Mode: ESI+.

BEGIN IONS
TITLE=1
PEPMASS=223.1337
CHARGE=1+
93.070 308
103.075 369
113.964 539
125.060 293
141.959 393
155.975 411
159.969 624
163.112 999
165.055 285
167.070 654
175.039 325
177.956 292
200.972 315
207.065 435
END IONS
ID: Likely formula C13H18O3 ([M+H]+, ion C13H19O3+). Some main peaks are unassigned, so the spectrum may be mixed. It comes off at 2.5 min.

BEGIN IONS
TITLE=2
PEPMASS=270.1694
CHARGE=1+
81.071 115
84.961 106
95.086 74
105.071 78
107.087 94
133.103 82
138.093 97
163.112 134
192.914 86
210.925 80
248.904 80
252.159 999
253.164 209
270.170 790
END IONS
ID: Likely formula C14H23NO4 ([M+H]+, ion C14H24NO4+). It comes off at 2.6 min.
Annotated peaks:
- m/z 81.071 C6H9+
- m/z 95.086 C7H11+
- m/z 163.112 C11H15O+
- m/z 252.159 C14H22NO3+
- m/z 270.170 C14H24NO4+ precursor

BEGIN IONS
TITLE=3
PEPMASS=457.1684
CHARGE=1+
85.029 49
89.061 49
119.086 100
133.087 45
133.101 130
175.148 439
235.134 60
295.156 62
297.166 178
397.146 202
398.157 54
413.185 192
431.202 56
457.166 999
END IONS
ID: Losses from the precursor: C2H4O2 to 397.146. Small ions: 133.101 C10H13+, 133.087 C6H13O3+, 119.086 C9H11+, 85.029 C4H5O2+. No confident formula. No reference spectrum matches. It comes off at 2.8 min.

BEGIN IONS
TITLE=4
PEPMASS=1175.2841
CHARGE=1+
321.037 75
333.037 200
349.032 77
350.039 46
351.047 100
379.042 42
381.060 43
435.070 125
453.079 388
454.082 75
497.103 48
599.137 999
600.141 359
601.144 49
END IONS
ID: Ion formula probably C54H56NaO28+. Some main peaks are unassigned, so the spectrum may be mixed. It comes off at 2.9 min.

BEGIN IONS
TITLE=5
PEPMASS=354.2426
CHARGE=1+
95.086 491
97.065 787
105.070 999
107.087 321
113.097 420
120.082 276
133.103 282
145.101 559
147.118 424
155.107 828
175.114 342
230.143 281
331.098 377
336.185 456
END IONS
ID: Tentative formulas, best first: C23H32NO2+, score 0.80. The first would be C23H31NO2 as [M+H]+. Assuming C23H32NO2+: assigned ions: 155.107 C9H15O2+, 147.118 C11H15+, 145.101 C11H13+, 105.070 C8H9+, 97.065 C6H9O+, 95.086 C7H11+. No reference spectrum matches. It comes off at 3.2 min.

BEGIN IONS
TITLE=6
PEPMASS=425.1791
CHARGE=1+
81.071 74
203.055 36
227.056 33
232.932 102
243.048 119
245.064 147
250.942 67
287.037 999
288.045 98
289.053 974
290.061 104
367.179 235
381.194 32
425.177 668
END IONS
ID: Likely formula C19H30O9 ([M+Na]+, ion C19H30NaO9+). A better scan would help confirm this. It comes off at 3.6 min.
Annotated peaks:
- m/z 81.071 C6H9+
- m/z 243.048 C8H12NaO7+
- m/z 245.064 C8H14NaO7+
- m/z 287.037 C9H12NaO9+
- m/z 289.053 C9H14NaO9+
- m/z 425.177 C19H30NaO9+ precursor
Candidates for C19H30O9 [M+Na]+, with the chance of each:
- C=CC(C)(CCC=C(C)C)OC1OC(COC(=O)CC(=O)O)C(O)C(O)C1O 40%
- CC(C)=CCCC(C)=CCOC1OC(COC(=O)CC(=O)O)C(O)C(O)C1O 14%
- none of these 46%

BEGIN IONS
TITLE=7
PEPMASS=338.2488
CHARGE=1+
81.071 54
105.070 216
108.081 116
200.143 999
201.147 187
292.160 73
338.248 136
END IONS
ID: Ion formula probably C23H32NO+. It comes off at 3.6 min.
Annotated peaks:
- m/z 81.071 C6H9+
- m/z 105.070 C8H9+
- m/z 108.081 C7H10N+
- m/z 200.143 C14H18N+
- m/z 338.248 C23H32NO+ precursor

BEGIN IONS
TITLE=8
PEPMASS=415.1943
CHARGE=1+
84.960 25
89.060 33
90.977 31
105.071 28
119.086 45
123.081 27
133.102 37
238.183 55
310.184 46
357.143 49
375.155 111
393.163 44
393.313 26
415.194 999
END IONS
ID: Small ions: 123.081 C8H11O+, 119.086 C9H11+, 105.071 C8H9+, 89.060 C4H9O2+. No confident formula. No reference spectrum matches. It comes off at 4.1 min.

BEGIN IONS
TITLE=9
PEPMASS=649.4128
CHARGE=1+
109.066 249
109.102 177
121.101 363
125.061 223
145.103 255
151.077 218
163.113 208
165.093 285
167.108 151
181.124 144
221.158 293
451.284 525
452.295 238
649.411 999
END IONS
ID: Small ions: 109.102 C8H13+. No confident formula. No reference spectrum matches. It comes off at 4.3 min.

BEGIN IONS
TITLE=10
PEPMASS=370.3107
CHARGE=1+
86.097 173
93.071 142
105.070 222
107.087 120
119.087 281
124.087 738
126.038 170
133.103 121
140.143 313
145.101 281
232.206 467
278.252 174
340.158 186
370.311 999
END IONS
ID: Small ions: 145.101 C11H13+, 140.143 C9H18N+, 105.070 C8H9+, 86.097 C5H12N+. No confident formula. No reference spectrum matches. It comes off at 4.5 min.

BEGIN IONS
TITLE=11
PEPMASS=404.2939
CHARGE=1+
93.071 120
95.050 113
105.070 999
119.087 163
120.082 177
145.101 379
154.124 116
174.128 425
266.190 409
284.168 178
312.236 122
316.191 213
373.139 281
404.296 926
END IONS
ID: Small ions: 174.128 C12H16N+, 145.101 C11H13+, 105.070 C8H9+, 95.050 C6H7O+. No confident formula. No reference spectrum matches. It comes off at 4.5 min.

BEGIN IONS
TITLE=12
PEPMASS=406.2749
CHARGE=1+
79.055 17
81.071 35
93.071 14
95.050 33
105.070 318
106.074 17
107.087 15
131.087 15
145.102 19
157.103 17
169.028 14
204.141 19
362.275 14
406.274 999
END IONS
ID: Small ions: 105.070 C8H9+, 95.050 C6H7O+, 81.071 C6H9+, 79.055 C6H7+. No confident formula. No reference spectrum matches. It comes off at 4.6 min.

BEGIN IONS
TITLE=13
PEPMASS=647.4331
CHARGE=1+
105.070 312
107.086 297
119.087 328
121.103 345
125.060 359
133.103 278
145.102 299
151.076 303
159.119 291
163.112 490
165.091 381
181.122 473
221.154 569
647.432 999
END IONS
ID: Small ions: 145.102 C11H13+, 125.060 C7H9O2+, 107.086 C8H11+, 105.070 C8H9+. No confident formula. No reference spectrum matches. It comes off at 4.6 min.

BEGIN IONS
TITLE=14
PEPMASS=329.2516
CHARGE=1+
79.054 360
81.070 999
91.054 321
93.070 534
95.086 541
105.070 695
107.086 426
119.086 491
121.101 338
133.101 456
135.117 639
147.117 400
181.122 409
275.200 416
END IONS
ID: Ion formula probably C18H34NO4+. What was isolated is the M+1 isotope of that ion. It comes off at 4.7 min.

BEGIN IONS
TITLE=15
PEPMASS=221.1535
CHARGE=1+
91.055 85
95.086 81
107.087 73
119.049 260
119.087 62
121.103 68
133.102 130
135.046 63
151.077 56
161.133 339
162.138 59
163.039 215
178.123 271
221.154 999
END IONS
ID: Composition C14H21O2+; not identified further. May be an in-source fragment. It comes off at 4.8 min.

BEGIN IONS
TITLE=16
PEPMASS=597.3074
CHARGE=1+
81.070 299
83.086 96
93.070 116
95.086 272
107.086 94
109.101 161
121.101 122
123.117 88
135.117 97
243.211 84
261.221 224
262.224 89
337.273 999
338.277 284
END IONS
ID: Tentatively the lipid LPI 18:2 (C27H49O12P, [M+H]+). It comes off at 4.9 min.
Annotated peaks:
- m/z 81.070 C6H9+
- m/z 83.086 C6H11+
- m/z 93.070 C7H9+
- m/z 95.086 C7H11+
- m/z 107.086 C8H11+
- m/z 109.101 C8H13+
- m/z 123.117 C9H15+
- m/z 135.117 C10H15+
- m/z 243.211 C18H27+
- m/z 261.221 C18H29O+
- m/z 337.273 C21H37O3+

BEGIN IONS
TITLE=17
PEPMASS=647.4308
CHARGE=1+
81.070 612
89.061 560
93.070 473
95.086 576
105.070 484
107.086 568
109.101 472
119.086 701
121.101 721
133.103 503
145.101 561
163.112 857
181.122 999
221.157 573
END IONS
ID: Tentative formulas, best first: C41H59O6+, score 0.56. The first would be C41H58O6 as [M+H]+. Assuming C41H59O6+: main product ions: 181.122 C11H17O2+, 163.112 C11H15O+, 145.101 C11H13+, 119.086 C9H11+, 109.101 C8H13+, 107.086 C8H11+, 105.070 C8H9+, 95.086 C7H11+, 93.070 C7H9+, 81.070 C6H9+. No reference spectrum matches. It comes off at 5.3 min.

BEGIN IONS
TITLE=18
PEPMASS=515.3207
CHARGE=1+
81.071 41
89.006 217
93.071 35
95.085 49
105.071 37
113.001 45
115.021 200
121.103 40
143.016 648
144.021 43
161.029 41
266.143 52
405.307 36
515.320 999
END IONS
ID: Ion formula probably C25H48NaO9+. This ion alone may not settle the call. It comes off at 5.3 min.

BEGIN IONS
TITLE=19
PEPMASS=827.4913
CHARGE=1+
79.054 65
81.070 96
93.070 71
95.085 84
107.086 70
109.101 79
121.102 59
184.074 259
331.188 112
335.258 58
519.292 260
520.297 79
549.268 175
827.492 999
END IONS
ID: Small ions: 109.101 C8H13+, 107.086 C8H11+, 95.085 C7H11+, 93.070 C7H9+, 81.070 C6H9+, 79.054 C6H7+. No confident formula. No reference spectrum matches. It comes off at 5.7 min.

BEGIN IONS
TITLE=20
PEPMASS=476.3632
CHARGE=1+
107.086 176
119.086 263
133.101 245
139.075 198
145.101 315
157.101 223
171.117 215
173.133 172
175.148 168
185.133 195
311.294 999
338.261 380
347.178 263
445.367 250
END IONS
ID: Small ions: 173.133 C13H17+, 171.117 C13H15+, 157.101 C12H13+, 145.101 C11H13+, 133.101 C10H13+, 119.086 C9H11+, 107.086 C8H11+. Tentative formulas, best first: C31H46N3O+, score 0.15. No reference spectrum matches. It comes off at 6.0 min.

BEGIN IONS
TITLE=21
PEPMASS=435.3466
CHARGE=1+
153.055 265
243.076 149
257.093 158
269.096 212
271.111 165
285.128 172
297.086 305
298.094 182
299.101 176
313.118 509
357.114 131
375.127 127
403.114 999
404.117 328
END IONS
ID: Small ions: 153.055 C8H9O3+. No confident formula. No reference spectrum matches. It comes off at 6.1 min.

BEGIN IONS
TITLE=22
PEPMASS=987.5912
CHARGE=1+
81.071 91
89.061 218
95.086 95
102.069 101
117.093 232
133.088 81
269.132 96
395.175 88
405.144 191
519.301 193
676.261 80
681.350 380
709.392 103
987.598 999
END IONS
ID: Small ions: 95.086 C7H11+, 89.061 C4H9O2+, 81.071 C6H9+. No confident formula. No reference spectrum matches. It comes off at 6.3 min.

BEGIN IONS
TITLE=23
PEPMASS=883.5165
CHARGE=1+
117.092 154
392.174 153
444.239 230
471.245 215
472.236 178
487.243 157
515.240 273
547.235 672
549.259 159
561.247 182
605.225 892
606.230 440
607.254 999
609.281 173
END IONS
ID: No confident formula. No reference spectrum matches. It comes off at 6.3 min.

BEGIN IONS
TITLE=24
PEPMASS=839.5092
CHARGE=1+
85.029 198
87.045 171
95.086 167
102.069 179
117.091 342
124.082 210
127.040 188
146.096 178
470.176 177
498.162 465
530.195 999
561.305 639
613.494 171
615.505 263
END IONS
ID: Small ions: 95.086 C7H11+, 85.029 C4H5O2+. No confident formula. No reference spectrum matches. It comes off at 6.3 min.

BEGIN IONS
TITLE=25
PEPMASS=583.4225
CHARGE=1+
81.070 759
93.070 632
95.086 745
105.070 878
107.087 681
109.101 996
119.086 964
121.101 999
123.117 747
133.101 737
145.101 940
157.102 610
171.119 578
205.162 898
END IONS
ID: Small ions: 157.102 C12H13+, 145.101 C11H13+, 133.101 C10H13+, 123.117 C9H15+, 119.086 C9H11+, 109.101 C8H13+, 105.070 C8H9+, 95.086 C7H11+, 93.070 C7H9+, 81.070 C6H9+. Tentative formulas, best first: C33H59O8+, score 0.14. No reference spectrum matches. It comes off at 6.5 min.

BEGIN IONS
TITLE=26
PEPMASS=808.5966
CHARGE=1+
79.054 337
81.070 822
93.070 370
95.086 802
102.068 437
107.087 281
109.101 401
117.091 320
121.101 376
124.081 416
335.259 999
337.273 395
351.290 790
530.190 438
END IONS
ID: Small ions: 117.091 C6H13O2+, 109.101 C8H13+, 95.086 C7H11+, 93.070 C7H9+, 81.070 C6H9+, 79.054 C6H7+. No confident formula. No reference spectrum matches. It comes off at 6.6 min.

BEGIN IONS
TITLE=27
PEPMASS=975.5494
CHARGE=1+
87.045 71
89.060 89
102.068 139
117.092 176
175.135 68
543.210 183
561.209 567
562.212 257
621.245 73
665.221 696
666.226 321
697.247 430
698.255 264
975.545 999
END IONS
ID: Small ions: 89.060 C4H9O2+, 87.045 C4H7O2+. No confident formula. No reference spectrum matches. It comes off at 6.7 min.

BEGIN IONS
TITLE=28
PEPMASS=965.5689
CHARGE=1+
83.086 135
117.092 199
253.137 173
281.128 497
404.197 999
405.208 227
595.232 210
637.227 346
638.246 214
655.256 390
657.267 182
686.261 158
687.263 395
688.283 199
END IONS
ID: Small ions: 83.086 C6H11+. No confident formula. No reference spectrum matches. It comes off at 6.7 min.

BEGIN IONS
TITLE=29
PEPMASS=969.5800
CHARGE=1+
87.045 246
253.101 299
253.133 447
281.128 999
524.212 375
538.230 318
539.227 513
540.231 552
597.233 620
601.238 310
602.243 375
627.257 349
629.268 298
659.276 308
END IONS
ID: Small ions: 87.045 C4H7O2+. No confident formula. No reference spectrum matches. It comes off at 6.8 min.

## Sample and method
Organism or sample type: Zea mays
Mass spectrometer: Q-Exactive
Preparation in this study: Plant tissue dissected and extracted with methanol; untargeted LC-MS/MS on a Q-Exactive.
Material: corn plant tissue
Extract: methanol
Treatment: untreated control
Dataset: Corn-Bacillus Interaction V
